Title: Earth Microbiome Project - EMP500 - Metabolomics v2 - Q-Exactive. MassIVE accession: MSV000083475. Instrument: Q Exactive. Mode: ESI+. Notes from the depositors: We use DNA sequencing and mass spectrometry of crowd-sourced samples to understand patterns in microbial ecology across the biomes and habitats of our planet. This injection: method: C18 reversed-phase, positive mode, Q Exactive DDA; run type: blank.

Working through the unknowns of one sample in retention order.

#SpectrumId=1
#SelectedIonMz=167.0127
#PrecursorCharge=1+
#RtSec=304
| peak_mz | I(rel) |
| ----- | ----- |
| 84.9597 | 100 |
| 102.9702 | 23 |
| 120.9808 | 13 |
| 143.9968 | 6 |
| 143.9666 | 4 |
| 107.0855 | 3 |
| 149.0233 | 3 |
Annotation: Reads as inorganic or metal-containing ion.

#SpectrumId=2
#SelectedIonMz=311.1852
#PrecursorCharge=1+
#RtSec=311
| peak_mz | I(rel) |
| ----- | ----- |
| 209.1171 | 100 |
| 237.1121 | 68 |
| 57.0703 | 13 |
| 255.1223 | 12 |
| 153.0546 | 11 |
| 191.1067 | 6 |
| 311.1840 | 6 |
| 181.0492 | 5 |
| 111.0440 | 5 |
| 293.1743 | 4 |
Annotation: Ion C17H27O5+, likely [M+H]+ of C17H26O5; structure open.
Peaks: 311.1840: C17H27O5+ precursor; 255.1223: C13H19O5+ (loss of C4H8); 237.1121: C13H17O4+ (loss of C4H10O); 209.1171: C12H17O3+ (loss of C5H10O2); 191.1067: C12H15O2+ (loss of C5H12O3); 181.0492: C9H9O4+ (loss of C8H18O); 153.0546: C8H9O3+ (loss of C9H18O2); 111.0440: C6H7O2+; 57.0703: C4H9+

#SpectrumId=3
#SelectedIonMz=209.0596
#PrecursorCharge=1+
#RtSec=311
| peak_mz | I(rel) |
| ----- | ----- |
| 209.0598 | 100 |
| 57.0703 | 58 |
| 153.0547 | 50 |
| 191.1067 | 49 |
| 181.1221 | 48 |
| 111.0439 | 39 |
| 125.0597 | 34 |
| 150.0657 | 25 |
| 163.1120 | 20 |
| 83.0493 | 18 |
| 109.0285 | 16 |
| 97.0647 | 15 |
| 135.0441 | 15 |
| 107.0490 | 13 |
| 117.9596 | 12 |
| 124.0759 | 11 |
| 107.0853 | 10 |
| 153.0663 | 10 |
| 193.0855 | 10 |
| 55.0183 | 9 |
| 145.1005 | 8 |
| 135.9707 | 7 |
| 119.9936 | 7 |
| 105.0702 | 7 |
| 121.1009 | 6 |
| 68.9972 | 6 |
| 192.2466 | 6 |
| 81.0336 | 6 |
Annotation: Ion formula probably C14H9O2+.

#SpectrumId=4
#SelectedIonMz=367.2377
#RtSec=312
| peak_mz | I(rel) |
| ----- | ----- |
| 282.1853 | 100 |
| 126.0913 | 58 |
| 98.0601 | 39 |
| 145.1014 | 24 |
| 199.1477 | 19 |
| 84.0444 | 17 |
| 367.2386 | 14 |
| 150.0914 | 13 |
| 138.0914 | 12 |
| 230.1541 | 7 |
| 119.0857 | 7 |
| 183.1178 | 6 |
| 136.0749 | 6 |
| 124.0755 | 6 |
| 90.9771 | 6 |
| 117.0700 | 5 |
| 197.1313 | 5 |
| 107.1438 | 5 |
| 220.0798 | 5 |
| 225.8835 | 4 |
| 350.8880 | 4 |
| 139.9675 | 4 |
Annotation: Ion formula probably C23H31N2O2+.
Peaks: 367.2386: C23H31N2O2+ precursor; 282.1853: C19H24NO+ (loss of C4H7NO); 230.1541: C15H20NO+ (loss of C8H11NO); 199.1477: C15H19+ (loss of C8H12N2O2); 150.0914: C9H12NO+; 145.1014: C11H13+; 138.0914: C8H12NO+; 136.0749: C8H10NO+; 126.0913: C7H12NO+; 124.0755: C7H10NO+; 119.0857: C9H11+; 117.0700: C9H9+; 98.0601: C5H8NO+; 84.0444: C4H6NO+

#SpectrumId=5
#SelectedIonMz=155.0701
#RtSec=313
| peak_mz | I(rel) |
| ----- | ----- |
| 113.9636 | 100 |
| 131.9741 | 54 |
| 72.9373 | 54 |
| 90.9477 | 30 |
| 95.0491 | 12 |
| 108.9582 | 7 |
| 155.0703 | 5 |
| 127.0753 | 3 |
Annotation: The ion is C8H11O3+. Much of the strong signal is not assigned to this ion.

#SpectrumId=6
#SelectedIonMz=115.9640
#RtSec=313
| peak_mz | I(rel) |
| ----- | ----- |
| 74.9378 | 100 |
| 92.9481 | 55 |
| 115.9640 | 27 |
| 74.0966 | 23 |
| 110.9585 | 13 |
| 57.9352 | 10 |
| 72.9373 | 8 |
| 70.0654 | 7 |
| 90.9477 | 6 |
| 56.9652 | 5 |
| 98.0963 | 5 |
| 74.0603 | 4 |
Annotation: Reads as inorganic or metal-containing ion.

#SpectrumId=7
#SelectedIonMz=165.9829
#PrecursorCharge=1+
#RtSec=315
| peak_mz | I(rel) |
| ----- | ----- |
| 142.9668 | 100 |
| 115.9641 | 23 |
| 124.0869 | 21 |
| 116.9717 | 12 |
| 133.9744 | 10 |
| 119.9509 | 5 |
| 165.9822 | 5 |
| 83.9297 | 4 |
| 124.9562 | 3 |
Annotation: Reads as inorganic or metal-containing ion.

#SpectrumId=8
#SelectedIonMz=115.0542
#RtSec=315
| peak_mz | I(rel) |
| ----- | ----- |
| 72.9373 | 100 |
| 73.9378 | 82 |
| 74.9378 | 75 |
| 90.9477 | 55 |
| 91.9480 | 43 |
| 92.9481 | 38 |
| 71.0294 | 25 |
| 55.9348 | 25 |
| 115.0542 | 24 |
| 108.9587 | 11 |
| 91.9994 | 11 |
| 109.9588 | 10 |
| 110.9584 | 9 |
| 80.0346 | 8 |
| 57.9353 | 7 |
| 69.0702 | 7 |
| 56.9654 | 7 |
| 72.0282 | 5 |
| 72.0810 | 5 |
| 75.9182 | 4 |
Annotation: Ion formula probably C9H7+. Possibly formed in the source. Much of the strong signal is not assigned to this ion.

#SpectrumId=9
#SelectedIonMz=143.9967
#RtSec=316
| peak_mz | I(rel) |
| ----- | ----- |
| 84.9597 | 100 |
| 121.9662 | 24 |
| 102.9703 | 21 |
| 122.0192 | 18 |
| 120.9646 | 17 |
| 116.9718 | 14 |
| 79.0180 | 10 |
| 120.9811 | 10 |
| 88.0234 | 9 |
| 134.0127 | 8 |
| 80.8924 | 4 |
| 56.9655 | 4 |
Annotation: Reads as inorganic or metal-containing ion.

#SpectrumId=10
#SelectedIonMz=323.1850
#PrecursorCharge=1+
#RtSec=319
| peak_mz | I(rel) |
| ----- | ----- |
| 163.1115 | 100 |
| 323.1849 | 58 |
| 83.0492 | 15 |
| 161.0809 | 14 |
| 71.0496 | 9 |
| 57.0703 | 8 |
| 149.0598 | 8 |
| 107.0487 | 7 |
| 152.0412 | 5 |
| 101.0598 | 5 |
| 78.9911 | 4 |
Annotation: Ion formula probably C18H27O5+.
Candidates for C18H26O5 [M+H]+, with the chance of each: 14% CC(C)(C)c1cc(CCC(=O)OCC2(CO)COC2)ccc1O (in silico); 86% something else
Peaks: 323.1849: C18H27O5+ precursor; 163.1115: C11H15O+ (loss of C7H12O4); 161.0809: C7H13O4+ (loss of C11H14O); 149.0598: C9H9O2+ (loss of C9H18O3); 107.0487: C7H7O+; 101.0598: C5H9O2+; 83.0492: C5H7O+; 71.0496: C4H7O+; 57.0703: C4H9+

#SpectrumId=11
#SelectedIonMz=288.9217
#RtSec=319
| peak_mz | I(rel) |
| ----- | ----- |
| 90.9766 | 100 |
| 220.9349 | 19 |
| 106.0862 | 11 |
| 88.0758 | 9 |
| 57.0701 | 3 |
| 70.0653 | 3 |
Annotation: Reads as inorganic or metal-containing ion.

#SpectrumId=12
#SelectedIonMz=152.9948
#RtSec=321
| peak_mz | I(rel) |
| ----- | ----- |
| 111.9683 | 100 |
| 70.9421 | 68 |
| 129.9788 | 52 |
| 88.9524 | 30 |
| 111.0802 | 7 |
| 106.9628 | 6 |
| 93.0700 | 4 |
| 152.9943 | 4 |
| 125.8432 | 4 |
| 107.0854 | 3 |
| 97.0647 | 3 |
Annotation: Reads as inorganic or metal-containing ion.

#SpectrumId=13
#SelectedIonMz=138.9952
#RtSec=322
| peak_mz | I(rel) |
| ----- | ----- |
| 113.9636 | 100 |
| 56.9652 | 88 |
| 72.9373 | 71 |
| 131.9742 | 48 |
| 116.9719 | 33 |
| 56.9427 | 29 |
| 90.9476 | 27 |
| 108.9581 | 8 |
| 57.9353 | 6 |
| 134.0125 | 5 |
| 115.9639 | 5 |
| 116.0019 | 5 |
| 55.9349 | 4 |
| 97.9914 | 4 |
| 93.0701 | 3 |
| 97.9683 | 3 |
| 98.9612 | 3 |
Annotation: Reads as inorganic or metal-containing ion.

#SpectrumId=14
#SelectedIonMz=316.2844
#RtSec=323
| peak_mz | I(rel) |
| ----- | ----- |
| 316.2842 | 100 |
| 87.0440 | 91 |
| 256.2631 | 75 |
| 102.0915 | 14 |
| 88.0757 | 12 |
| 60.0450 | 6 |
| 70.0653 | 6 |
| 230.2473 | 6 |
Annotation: [M+H]+ of C18H37NO3; a weak lead is 2-[dodecyl(2-hydroxyethyl)amino]ethyl acetate, CCCCCCCCCCCCN(CCO)CCOC(C)=O or something close to it.
Candidates for C18H37NO3 [M+H]+, with the chance of each: 35% 2-[dodecyl(2-hydroxyethyl)amino]ethyl acetate, CCCCCCCCCCCCN(CCO)CCOC(C)=O; 65% something else
Peaks: 316.2842: C18H38NO3+ precursor; 256.2631: C16H34NO+ (loss of C2H4O2); 230.2473: C14H32NO+ (loss of C4H6O2); 102.0915: C5H12NO+; 88.0757: C4H10NO+; 87.0440: C4H7O2+; 70.0653: C4H8N+; 60.0450: C2H6NO+

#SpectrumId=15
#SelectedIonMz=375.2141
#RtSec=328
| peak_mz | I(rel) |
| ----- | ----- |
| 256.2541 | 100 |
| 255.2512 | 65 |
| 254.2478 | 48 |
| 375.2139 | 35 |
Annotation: Ion formula probably C20H32NaO5+. This scan alone may not settle the call. Much of the strong signal is not assigned to this ion.

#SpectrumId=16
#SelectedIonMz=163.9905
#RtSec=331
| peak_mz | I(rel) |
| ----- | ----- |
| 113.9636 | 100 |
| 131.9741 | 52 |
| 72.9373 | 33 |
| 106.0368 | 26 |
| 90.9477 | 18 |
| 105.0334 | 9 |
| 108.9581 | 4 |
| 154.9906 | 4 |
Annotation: Reads as inorganic or metal-containing ion.

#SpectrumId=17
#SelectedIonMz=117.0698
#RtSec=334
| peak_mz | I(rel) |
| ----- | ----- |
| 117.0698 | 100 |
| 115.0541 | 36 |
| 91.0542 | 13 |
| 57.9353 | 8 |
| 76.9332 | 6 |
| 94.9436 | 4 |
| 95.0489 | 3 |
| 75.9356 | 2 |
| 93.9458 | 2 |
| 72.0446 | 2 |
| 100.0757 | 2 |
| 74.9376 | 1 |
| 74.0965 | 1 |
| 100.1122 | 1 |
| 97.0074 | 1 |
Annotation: The ion is C9H9+. Possibly formed in the source.

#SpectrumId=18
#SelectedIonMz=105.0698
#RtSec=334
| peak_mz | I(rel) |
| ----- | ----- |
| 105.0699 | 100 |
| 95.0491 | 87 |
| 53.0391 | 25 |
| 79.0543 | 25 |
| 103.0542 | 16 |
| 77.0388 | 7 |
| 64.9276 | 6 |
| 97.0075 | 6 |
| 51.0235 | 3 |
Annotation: The ion is C8H9+.

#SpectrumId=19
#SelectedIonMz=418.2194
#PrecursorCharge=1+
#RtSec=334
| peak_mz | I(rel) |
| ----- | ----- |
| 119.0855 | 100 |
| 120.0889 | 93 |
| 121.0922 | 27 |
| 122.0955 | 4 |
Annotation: Fragments with one fitting formula: 119.0855 C9H11+.
